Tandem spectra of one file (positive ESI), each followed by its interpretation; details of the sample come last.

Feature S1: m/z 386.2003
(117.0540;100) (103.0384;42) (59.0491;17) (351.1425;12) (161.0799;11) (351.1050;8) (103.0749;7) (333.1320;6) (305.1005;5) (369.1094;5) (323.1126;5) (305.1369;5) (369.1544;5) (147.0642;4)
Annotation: [M+NH4]+ of C15H28O10; a weak lead is COC(=O)COCCOCCOCCOCCOCCOCC(=O)O or something close to it. Estimated probability 0.51. Retention 3.9 min.
Ranked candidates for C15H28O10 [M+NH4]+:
0.27 COC(=O)COCCOCCOCCOCCOCCOCC(=O)O
0.73 something else
Peak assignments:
59.0491 C3H7O+
103.0384 C4H7O3+
103.0749 C5H11O2+
117.0540 C5H9O3+
147.0642 C6H11O4+
161.0799 C7H13O4+

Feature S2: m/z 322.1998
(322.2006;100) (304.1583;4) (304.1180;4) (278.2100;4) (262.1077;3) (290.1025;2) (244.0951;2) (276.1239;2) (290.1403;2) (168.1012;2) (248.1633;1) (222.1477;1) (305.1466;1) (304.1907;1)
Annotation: Ion formula probably C18H28NO4+. Retention 4.0 min.

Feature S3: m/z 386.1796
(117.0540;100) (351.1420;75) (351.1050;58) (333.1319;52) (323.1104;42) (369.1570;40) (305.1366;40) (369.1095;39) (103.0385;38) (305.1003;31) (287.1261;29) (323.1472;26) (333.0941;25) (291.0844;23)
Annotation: Neutral losses: H2O + NH3 to 351.1420. Fragments with one fitting formula: 117.0540 C5H9O3+, 103.0385 C4H7O3+. Formula: undetermined. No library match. Retention 4.0 min.

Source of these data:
Source given for the study: environmental samples
Extract: PPL solid-phase extraction
Material: algae extract 5% in marine DOM
Method: laboratory 30
Dataset: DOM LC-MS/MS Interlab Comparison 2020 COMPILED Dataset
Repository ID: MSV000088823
